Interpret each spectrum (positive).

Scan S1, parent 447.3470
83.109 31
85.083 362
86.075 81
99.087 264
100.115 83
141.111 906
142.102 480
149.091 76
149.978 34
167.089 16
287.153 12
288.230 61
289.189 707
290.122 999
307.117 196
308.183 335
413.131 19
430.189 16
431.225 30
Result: Best ion formula, uncertain: C28H47O4+. This scan alone may not settle the call. Much of the strong signal is not assigned to this ion. Elutes at 20.7 min.

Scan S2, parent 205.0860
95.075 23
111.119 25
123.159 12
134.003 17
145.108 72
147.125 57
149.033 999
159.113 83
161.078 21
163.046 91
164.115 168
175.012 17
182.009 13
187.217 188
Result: Best ion formula, uncertain: C12H13O3+. This scan alone may not settle the call. Much of the strong signal is not assigned to this ion. Elutes at 19.9 min.

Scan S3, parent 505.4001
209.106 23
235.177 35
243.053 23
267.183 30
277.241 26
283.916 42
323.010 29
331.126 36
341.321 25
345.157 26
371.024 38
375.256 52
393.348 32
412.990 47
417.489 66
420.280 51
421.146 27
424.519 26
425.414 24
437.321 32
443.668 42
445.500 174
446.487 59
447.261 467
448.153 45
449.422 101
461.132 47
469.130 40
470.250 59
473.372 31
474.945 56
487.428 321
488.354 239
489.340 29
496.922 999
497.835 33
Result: Best ion formula, uncertain: C30H53N2O4+. This scan alone may not settle the call. Much of the strong signal is not assigned to this ion. Elutes at 20.7 min.

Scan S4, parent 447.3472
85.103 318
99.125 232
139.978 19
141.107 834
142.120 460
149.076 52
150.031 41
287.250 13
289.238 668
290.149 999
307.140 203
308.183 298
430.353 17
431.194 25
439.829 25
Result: Ion C28H47O4+, likely [M+H]+ of C28H46O4; structure open. Much of the strong signal is not assigned to this ion. Elutes at 19.5 min.

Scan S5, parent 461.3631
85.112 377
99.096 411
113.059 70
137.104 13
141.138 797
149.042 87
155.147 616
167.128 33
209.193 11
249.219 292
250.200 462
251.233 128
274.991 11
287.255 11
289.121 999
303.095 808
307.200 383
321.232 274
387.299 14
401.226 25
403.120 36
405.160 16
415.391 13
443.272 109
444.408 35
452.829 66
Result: Best ion formula, uncertain: C29H49O4+. This scan alone may not settle the call. Much of the strong signal is not assigned to this ion. Elutes at 19.4 min.

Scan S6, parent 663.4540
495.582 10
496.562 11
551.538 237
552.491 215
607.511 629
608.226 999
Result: Ion formula C42H64O4P+; adduct and structure open. This scan alone may not settle the call. Much of the strong signal is not assigned to this ion. Elutes at 21.0 min.

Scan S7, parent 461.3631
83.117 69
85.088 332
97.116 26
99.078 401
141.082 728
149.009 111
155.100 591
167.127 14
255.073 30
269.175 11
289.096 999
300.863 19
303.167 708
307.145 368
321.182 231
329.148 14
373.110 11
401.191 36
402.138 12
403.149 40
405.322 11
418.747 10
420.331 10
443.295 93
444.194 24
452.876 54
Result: Ion formula C29H49O4+; adduct and structure open. This scan alone may not settle the call. Much of the strong signal is not assigned to this ion. Elutes at 19.8 min.

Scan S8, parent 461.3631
124.106 11
136.056 12
149.024 999 C8H5O3+
149.997 11
167.034 35
208.770 10
249.185 215 C16H25O2+
250.189 315
251.192 128
255.121 16
269.136 13
384.226 13
384.915 11
428.107 10
Result: Ion C29H49O4+, likely [M+H]+ of C29H48O4; structure open. Class: Benzene and substituted derivatives. Confidence 0.83. Elutes at 19.4 min.
Ranked candidates for C29H48O4 [M+H]+: 1-O-decyl 2-O-undecyl benzene-1,2-dicarboxylate, CCCCCCCCCCCOC(=O)c1ccccc1C(=O)OCCCCCCCCCC: 30%; 2-henicosoxycarbonylbenzoic acid, CCCCCCCCCCCCCCCCCCCCCOC(=O)c1ccccc1C(=O)O: 11%; 2-O-heptan-2-yl 1-O-tetradecyl benzene-1,2-dicarboxylate, CCCCCCCCCCCCCCOC(=O)c1ccccc1C(=O)OC(C)CCCCC: 4%; CCCCCCCCCCCCCOC(=O)c1ccccc1C(=O)OC(C)CCCC(C)C: 3%; 2-O-hexadecyl 1-O-pentyl benzene-1,2-dicarboxylate, CCCCCCCCCCCCCCCCOC(=O)c1ccccc1C(=O)OCCCCC: 3%; something else: 49%

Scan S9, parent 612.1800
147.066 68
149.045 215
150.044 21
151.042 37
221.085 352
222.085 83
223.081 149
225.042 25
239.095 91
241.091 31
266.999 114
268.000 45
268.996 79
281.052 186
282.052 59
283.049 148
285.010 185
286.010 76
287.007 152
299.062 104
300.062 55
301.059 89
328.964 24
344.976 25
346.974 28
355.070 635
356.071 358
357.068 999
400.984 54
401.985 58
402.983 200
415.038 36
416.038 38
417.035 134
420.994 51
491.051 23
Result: Low-mass fragments fit 149.045 C5H9O5+, 147.066 C6H11O4+. Elutes at 20.4 min.

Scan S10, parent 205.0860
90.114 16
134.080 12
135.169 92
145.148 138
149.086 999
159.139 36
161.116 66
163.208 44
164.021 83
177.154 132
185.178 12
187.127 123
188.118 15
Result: Best ion formula, uncertain: C12H13O3+. This scan alone may not settle the call. Much of the strong signal is not assigned to this ion. Elutes at 19.5 min.

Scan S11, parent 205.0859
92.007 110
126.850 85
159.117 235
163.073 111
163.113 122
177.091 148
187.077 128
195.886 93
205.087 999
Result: Best ion formula, uncertain: C12H13O3+. Elutes at 20.8 min.

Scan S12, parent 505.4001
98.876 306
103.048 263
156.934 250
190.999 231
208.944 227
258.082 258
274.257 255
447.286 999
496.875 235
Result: Best ion formula, uncertain: C30H53N2O4+. This scan alone may not settle the call. Much of the strong signal is not assigned to this ion. Elutes at 20.7 min.

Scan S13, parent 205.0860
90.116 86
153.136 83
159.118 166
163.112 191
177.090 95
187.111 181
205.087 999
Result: Best ion formula, uncertain: C12H13O3+. This scan alone may not settle the call. Elutes at 19.5 min.

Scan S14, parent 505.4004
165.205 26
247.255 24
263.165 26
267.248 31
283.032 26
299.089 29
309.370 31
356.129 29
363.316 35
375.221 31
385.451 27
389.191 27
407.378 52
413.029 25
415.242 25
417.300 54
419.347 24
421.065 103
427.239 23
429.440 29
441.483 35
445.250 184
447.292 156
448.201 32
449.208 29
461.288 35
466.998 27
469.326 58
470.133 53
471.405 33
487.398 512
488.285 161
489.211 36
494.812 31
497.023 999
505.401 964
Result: Best ion formula, uncertain: C30H53N2O4+. This scan alone may not settle the call. Much of the strong signal is not assigned to this ion. Elutes at 19.6 min.

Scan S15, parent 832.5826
146.982 372 C2H5NaO4P+
203.180 12
341.306 74 C21H41O3+
469.270 14
489.239 41 C25H39NaO6P+
627.536 153 C41H71O4+
649.517 999
773.511 156 C43H75NaO8P+ (loss of C3H9N)
832.583 44 precursor
Result: A weak lead: PC 38:4, C46H84NO8P, [M+Na]+. Confidence 0.50. Elutes at 20.7 min.

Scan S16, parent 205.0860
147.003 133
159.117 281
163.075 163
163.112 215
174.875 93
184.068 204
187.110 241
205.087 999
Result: Best ion formula, uncertain: C12H13O3+. This scan alone may not settle the call. Elutes at 19.9 min.

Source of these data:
Instrument: LTQ Velos ETD
Method: LC-MS/MS lipidomics, positive mode
Run type: pooled QC
Dataset: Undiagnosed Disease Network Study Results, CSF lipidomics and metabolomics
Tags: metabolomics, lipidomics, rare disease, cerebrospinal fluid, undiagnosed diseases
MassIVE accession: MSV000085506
